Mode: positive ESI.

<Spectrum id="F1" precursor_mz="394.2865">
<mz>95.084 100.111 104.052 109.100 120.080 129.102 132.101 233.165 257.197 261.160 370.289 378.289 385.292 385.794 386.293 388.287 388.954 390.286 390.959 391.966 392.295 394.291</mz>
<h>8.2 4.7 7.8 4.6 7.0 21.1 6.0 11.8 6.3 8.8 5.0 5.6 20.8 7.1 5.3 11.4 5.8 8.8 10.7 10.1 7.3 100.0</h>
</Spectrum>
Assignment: By mass alone: 100.111 C6H14N+. RT 6.9 min.

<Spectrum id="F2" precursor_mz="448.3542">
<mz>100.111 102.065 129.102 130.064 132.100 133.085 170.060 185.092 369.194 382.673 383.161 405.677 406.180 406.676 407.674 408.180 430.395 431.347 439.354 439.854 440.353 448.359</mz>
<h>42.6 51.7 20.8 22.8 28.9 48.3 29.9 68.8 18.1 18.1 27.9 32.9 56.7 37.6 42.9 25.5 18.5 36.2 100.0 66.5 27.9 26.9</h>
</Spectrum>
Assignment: By mass alone: 100.111 C6H14N+. RT 8.1 min.

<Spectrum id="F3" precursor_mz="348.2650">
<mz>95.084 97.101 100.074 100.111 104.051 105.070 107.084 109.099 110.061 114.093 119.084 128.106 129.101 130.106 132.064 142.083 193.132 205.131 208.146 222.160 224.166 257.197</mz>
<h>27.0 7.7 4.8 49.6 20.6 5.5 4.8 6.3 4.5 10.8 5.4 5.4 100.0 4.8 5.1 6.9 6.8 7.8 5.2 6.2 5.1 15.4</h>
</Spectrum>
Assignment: By mass alone: 132.064 C5H10NO3+, 100.111 C6H14N+, 97.101 C7H13+. RT 6.7 min.

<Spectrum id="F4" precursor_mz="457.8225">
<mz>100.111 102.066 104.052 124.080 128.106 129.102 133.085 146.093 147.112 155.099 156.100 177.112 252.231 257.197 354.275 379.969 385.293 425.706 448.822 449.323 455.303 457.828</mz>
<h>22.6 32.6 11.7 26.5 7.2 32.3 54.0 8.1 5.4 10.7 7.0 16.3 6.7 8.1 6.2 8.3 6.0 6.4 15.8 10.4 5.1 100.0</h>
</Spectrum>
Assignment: By mass alone: 100.111 C6H14N+. RT 6.8 min.

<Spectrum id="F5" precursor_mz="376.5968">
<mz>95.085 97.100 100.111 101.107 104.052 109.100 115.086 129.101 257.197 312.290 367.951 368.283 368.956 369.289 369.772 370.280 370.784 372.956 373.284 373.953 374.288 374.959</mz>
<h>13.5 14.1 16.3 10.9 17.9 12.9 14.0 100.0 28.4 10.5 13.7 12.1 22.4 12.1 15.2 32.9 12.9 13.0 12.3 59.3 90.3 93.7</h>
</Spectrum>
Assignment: By mass alone: 115.086 C5H11N2O+, 101.107 C5H13N2+, 100.111 C6H14N+, 97.100 C7H13+. RT 6.6 min.

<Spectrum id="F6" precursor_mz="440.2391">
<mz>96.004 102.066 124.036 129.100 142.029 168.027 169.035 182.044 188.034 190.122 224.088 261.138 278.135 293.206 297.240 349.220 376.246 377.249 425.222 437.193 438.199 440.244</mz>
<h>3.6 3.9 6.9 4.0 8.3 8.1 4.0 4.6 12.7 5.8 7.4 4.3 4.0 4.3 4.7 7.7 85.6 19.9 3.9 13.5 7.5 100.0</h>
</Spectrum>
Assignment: Formula candidates: C26H34NO5+ (82% of fragment height); C18H38N3O7S+ (86% of fragment height). Under C26H34NO5+: fragment formulas: 293.206 C18H29O3+, 278.135 C15H20NO4+, 224.088 C11H14NO4+, 190.122 C12H16NO+, 188.034 C10H6NO3+, 182.044 C8H8NO4+, 168.027 C7H6NO4+. RT 9.5 min.

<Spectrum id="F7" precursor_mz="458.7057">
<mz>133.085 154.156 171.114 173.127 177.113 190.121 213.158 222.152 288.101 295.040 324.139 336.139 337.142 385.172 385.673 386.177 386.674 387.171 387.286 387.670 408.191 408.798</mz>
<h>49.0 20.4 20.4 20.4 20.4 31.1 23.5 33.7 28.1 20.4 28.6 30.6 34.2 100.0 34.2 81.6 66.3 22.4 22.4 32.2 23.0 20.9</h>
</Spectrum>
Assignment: By mass alone: 154.156 C10H20N+. RT 9.7 min.

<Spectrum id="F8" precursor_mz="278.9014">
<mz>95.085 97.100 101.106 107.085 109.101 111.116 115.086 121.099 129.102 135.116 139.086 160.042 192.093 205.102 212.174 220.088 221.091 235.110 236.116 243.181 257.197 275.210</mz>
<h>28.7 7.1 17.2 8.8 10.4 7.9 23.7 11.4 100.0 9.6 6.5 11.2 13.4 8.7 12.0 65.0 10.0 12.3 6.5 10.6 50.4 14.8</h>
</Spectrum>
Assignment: Not annotated. RT 7.0 min.

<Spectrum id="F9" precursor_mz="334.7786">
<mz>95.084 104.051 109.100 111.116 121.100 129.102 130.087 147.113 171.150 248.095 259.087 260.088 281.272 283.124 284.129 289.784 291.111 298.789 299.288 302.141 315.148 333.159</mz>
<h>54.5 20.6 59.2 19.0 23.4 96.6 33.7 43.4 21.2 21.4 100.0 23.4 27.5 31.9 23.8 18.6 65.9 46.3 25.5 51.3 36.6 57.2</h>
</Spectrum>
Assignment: By mass alone: 111.116 C8H15+. RT 7.6 min.

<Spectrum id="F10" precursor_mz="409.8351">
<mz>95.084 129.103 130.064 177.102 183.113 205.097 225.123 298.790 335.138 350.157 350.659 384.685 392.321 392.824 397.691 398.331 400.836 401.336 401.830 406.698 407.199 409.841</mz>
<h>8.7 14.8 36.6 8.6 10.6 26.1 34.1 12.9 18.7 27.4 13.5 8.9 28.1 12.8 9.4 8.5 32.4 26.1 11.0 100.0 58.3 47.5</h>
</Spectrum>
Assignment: No confident match or formula. RT 7.5 min.

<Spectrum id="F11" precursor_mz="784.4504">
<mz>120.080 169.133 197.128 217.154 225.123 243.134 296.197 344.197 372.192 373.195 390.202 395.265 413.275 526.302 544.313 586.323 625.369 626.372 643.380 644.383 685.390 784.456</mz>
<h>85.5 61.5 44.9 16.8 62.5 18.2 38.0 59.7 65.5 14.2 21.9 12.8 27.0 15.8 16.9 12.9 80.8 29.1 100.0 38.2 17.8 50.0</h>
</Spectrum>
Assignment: [M+H]+ of C40H61N7O9; probably Xentrivalpeptide B, CC(=O)NC(C(=O)NC1C(=O)NC(Cc2ccccc2)C(=O)N2CCCC2C(=O)NC(C(C)C)C(=O)NC(C(C)C)C(=O)NC(C(C)C)C(=O)OC1C)C(C)C or a near isomer. Likely class: Peptidomimetics. (p = 0.72). RT 8.2 min.
Possible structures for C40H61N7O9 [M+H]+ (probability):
  Xentrivalpeptide B, CC(=O)NC(C(=O)NC1C(=O)NC(Cc2ccccc2)C(=O)N2CCCC2C(=O)NC(C(C)C)C(=O)NC(C(C)C)C(=O)NC(C(C)C)C(=O)OC1C)C(C)C 72%
  something else 28%
Peak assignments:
  m/z 784.456 C40H62N7O9+ precursor
  m/z 685.390 C35H53N6O8+ loss of C5H9NO
  m/z 225.123 C11H17N2O3+
  m/z 217.154 C10H21N2O3+
  m/z 197.128 C10H17N2O2+
  m/z 169.133 C9H17N2O+
  m/z 120.080 C8H10N+

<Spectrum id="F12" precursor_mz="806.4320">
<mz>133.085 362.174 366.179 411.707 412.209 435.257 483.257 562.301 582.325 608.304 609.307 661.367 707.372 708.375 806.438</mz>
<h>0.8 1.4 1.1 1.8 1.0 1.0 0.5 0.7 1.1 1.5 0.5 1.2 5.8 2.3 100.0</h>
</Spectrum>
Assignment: [M+Na]+ of C40H61N7O9; a weak lead is Xentrivalpeptide B, CC(=O)NC(C(=O)NC1C(=O)NC(Cc2ccccc2)C(=O)N2CCCC2C(=O)NC(C(C)C)C(=O)NC(C(C)C)C(=O)NC(C(C)C)C(=O)OC1C)C(C)C or something close to it. Another ion of the same compound would help confirm this. (p = 0.62). RT 8.2 min.

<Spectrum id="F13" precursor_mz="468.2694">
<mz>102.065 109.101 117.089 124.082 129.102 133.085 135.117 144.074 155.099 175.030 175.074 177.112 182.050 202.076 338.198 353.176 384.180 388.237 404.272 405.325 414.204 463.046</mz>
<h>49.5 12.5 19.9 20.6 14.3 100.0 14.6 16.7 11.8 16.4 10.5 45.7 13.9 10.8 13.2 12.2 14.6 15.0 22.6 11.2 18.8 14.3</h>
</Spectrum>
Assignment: By mass alone: 144.074 C5H10N3O2+, 135.117 C10H15+, 109.101 C8H13+. RT 10.6 min.

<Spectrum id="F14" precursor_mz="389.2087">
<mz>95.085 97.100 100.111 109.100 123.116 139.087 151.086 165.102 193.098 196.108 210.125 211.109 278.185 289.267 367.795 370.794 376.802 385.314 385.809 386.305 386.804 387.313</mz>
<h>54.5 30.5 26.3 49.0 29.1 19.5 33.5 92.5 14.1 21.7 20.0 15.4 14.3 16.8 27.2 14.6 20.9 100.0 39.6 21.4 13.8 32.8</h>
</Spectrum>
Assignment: By mass alone: 100.111 C6H14N+, 97.100 C7H13+. RT 8.9 min.

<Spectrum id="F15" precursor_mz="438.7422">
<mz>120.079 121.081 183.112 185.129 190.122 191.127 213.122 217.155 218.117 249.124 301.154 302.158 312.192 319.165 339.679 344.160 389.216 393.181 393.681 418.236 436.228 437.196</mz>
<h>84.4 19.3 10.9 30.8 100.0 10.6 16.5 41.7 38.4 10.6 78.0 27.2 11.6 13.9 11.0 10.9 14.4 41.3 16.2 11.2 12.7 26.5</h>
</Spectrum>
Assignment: Mass differences fit C2H7N to 393.681. RT 8.9 min.

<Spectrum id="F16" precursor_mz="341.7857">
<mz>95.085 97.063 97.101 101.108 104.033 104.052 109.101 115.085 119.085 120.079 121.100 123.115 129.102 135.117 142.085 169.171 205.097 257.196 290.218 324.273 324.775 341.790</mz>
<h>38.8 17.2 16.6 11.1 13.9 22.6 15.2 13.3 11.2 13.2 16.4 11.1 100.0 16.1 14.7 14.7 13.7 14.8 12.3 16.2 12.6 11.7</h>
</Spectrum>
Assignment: By mass alone: 135.117 C10H15+, 115.085 C5H11N2O+, 104.033 C3H6NO3+, 101.108 C5H13N2+, 97.101 C7H13+. RT 7.4 min.

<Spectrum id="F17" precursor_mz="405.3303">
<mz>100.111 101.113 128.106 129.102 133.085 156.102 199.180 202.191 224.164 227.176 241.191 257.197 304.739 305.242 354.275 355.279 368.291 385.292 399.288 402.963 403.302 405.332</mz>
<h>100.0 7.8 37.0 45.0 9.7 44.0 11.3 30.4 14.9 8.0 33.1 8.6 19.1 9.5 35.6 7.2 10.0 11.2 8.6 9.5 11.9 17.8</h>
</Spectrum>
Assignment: By mass alone: 100.111 C6H14N+. RT 6.6 min.

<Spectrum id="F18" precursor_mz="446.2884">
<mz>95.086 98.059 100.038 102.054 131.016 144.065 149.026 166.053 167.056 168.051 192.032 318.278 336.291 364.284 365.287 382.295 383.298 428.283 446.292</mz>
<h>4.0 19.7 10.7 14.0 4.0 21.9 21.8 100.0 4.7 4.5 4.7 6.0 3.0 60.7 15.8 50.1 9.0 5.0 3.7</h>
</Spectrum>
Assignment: Formula candidates: C23H44NO5S+ (97% of fragment height). By mass alone: 102.054 C4H8NO2+. RT 10.6 min.

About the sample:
Source: Photorhabdus or Xenorhabdus
Instrument: impact
Preparation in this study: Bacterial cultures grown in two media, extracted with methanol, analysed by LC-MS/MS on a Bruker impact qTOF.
Method: Bruker impact qTOF LC-MS/MS
Extract: methanol
Material: bacterial culture extract
Study: PhotoXeno Thai screen
